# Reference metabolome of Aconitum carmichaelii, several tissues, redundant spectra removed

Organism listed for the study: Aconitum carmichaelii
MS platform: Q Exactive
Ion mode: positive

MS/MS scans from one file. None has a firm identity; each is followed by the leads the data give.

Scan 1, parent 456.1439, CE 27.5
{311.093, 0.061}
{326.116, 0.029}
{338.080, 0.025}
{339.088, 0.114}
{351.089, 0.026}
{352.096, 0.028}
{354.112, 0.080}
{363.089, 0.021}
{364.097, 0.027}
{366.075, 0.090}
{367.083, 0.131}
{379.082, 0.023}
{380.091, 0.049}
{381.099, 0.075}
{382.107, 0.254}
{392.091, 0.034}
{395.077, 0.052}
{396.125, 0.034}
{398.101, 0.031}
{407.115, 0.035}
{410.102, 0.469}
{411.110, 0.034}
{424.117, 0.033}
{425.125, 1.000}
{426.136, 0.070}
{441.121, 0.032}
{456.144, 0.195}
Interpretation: Precursor loses C2H6O to 410.102. Ion formula probably C27H22NO6+. Estimated probability 0.60.

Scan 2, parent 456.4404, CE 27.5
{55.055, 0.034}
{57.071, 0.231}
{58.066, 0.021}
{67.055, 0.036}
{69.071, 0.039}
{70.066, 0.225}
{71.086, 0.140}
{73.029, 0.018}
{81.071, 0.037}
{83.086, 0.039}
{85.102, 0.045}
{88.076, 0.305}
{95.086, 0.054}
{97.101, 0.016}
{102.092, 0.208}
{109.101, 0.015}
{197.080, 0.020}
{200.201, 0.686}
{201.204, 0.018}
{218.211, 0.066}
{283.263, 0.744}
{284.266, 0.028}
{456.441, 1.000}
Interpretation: Ion formula probably C28H58NO3+. Estimated probability 0.89.

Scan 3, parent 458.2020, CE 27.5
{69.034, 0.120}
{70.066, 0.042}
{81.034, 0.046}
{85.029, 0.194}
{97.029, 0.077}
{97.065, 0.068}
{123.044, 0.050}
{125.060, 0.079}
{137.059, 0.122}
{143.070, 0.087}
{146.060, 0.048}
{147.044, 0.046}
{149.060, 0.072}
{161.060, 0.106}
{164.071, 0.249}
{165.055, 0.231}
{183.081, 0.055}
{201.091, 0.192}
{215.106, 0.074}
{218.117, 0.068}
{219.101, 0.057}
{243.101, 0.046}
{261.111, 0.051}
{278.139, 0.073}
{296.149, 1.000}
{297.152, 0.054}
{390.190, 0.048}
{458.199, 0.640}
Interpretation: Precursor loses C6H10O5 to 296.149. By mass alone: 143.070 C7H11O3+, 85.029 C4H5O2+, 69.034 C4H5O+. Ranked ion formulas (unconfirmed): C21H32NO10+ 0.88. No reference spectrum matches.

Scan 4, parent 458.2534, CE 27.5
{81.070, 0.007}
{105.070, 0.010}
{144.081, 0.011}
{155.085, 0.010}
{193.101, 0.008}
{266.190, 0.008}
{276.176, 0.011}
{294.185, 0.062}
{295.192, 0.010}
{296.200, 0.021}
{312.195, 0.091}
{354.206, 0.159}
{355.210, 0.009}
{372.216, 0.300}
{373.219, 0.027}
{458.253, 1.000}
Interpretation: Precursor loses C6H10O4 to 312.195. Ion formula probably C26H36NO6+. Estimated probability 0.89.
Structure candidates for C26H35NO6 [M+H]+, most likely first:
  5% Lactimidomycin, CC(=CC(C)C(=O)CC(O)CC1CC(=O)NC(=O)C1)C1OC(=O)C=CCCC=CC=CC1C
  3% CC(=O)OC1C2C(C)CC34CC5C6C7(C)CC(=O)CC6(C(C3C2OC(=O)C(C)CO)N5C7)C14 (in silico)
  3% C=C1CC23CC4C5C6(C)CC(O)CC57C(C2C(OC(=O)C(C)CO)C1C(OC(C)=O)C37)N4C6 (in silico)
  89% not listed

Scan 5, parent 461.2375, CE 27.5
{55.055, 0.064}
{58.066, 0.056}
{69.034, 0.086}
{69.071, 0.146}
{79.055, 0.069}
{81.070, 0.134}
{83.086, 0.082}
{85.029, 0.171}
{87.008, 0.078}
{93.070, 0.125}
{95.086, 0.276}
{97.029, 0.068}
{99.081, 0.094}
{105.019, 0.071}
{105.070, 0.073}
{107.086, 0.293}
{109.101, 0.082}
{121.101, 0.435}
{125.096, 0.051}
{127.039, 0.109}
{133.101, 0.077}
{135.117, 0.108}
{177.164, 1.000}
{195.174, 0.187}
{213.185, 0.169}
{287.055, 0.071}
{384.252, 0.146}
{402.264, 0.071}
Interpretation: C22H37O10+; most likely C22H36O10 as [M+H]+. No structure assigned. Estimated probability 0.73.

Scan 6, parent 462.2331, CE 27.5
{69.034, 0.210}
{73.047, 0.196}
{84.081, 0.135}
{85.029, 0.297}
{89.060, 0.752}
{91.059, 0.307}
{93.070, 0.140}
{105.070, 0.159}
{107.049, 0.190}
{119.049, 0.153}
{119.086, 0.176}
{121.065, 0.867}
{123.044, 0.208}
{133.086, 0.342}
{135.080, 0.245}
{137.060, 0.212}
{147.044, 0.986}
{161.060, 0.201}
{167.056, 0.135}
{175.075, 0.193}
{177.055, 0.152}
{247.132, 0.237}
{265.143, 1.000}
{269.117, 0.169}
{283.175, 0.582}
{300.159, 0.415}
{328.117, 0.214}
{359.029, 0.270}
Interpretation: Ion formula probably C21H36NO10+. Estimated probability 0.83.

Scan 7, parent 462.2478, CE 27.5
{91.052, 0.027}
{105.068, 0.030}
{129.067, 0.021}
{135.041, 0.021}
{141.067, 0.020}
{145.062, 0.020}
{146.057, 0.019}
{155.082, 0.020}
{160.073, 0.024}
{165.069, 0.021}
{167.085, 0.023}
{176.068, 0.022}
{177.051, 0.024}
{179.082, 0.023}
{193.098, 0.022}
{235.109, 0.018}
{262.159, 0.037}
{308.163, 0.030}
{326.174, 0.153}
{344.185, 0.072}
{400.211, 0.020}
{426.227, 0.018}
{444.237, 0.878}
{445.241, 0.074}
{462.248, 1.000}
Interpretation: Precursor loses H2O to 444.237. C25H36NO7+; most likely C25H35NO7 as [M+H]+. No structure assigned. Likely class: Prenol lipids. Estimated probability 0.87.

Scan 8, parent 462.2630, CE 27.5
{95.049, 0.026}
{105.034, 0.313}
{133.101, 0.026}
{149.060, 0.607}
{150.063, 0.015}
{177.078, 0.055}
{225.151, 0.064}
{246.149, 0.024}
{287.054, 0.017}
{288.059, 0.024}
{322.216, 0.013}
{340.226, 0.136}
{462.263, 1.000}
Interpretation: Ranked ion formulas (unconfirmed): C29H36NO4+ 0.81. If right, neutral C29H35NO4, [M+H]+. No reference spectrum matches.

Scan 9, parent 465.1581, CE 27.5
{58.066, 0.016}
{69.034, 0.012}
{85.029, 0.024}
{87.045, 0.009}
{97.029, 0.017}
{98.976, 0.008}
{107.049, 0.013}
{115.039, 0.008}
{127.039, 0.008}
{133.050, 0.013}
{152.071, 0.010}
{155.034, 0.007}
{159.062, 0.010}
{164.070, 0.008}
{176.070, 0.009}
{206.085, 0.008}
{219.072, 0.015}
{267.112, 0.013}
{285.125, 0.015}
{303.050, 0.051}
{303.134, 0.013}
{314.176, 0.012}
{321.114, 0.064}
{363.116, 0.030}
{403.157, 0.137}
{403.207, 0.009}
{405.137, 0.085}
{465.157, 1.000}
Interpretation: Precursor loses C2H4O2 to 405.137. By mass alone: 97.029 C5H5O2+, 85.029 C4H5O2+, 58.066 C3H8N+. Formula: undetermined. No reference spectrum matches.

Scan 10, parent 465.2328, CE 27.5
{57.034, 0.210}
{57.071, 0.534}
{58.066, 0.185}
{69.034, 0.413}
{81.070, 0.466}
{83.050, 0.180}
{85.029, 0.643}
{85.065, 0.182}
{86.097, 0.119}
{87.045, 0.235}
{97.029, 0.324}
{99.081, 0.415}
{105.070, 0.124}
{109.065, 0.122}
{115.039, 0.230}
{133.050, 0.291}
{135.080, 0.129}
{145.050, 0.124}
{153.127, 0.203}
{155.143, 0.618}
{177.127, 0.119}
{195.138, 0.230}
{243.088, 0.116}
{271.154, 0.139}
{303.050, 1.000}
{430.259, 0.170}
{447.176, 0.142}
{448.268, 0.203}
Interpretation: By mass alone: 99.081 C6H11O+, 85.029 C4H5O2+, 81.070 C6H9+. Formula: undetermined. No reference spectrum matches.

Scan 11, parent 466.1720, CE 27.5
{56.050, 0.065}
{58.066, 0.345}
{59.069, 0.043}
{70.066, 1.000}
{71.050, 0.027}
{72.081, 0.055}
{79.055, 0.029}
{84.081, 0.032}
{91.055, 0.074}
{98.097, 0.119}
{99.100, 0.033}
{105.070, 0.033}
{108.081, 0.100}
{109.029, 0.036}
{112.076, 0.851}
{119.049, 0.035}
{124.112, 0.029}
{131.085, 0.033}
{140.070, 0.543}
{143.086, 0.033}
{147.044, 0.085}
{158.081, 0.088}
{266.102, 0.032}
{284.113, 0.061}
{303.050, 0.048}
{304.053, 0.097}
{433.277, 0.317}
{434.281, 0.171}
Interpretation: By mass alone: 112.076 C6H10NO+, 70.066 C4H8N+, 58.066 C3H8N+. Ranked ion formulas (unconfirmed): C22H28NO10+ 0.11. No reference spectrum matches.

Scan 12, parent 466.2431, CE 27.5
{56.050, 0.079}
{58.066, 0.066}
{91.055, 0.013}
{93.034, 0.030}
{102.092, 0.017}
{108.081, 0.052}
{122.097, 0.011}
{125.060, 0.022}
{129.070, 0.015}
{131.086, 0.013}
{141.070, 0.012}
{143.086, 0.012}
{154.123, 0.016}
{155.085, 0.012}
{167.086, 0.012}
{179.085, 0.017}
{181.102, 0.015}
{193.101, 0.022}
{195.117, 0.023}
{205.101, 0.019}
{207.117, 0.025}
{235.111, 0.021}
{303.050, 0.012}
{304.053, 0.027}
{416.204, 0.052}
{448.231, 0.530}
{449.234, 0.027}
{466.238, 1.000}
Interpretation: By mass alone: 108.081 C7H10N+, 93.034 C6H5O+, 58.066 C3H8N+. Formula: undetermined. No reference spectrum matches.

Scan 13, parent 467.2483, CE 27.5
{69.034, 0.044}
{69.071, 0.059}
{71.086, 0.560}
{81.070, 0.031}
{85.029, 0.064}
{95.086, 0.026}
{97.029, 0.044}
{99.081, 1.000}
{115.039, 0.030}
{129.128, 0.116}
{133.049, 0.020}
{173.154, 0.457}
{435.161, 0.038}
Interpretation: Ion formula probably C21H39O11+. Estimated probability 0.62.

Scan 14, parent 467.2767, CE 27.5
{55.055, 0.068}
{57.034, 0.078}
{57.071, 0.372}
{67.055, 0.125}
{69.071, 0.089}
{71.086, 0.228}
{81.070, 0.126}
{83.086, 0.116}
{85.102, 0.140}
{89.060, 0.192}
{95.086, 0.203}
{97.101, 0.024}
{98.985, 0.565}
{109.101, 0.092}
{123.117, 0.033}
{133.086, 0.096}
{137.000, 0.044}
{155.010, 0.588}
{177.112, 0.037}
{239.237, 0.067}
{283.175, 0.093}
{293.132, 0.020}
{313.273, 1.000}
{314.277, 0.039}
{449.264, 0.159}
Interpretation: Ion formula probably C22H44O8P+. Likely class: Glycerophospholipids. Estimated probability 0.68.

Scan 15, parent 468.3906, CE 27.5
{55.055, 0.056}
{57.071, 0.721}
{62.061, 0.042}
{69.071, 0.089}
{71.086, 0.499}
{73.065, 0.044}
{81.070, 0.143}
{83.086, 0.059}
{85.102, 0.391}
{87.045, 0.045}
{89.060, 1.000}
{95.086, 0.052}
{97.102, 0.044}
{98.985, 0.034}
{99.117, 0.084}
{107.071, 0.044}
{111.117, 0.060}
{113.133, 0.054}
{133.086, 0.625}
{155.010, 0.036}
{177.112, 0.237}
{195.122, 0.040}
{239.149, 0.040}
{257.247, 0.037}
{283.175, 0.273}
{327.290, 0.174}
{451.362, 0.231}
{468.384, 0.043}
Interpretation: [M+NH4]+ of C24H50O7; a weak lead is Hexaethylene glycol monododecyl ether, CCCCCCCCCCCCOCCOCCOCCOCCOCCOCCO or something close to it. Likely class: Organooxygen compounds. Estimated probability 0.56.
Structure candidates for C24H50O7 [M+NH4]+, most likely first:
  56% Hexaethylene glycol monododecyl ether, CCCCCCCCCCCCOCCOCCOCCOCCOCCOCCO
  44% not listed

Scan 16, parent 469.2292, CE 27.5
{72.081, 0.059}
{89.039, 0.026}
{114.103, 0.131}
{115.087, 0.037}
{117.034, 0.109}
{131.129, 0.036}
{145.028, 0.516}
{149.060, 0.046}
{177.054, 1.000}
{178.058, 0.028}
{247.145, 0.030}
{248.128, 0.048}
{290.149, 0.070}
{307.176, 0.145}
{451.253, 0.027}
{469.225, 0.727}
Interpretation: Precursor loses C6H10O5 to 307.176. By mass alone: 114.103 C5H12N3+, 72.081 C4H10N+. Ranked ion formulas (unconfirmed): C21H33N4O8+ 0.09. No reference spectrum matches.

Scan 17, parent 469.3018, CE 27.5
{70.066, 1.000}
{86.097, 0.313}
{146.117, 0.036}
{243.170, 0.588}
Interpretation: By mass alone: 86.097 C5H12N+, 70.066 C4H8N+. Ranked ion formulas (unconfirmed): C23H41N4O6+ 0.25. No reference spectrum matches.

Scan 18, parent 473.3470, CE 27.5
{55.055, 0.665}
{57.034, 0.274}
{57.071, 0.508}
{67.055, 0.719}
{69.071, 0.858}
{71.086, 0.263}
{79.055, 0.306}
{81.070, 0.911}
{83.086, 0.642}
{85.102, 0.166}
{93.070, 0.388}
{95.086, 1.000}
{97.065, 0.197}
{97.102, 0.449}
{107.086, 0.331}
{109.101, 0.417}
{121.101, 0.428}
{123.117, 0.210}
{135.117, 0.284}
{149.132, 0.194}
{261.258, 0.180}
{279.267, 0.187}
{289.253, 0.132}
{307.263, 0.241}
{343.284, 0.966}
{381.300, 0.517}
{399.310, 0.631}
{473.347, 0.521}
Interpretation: Ion formula probably C26H49O7+. Estimated probability 0.67.

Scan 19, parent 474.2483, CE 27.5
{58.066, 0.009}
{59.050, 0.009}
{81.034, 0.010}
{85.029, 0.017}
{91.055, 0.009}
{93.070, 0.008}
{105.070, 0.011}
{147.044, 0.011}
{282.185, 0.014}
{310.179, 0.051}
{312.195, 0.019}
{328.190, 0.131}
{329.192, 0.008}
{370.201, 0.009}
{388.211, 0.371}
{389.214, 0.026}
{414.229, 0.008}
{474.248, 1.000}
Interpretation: Precursor loses C6H10O4 to 328.190. Ion formula probably C26H36NO7+. Estimated probability 0.65.
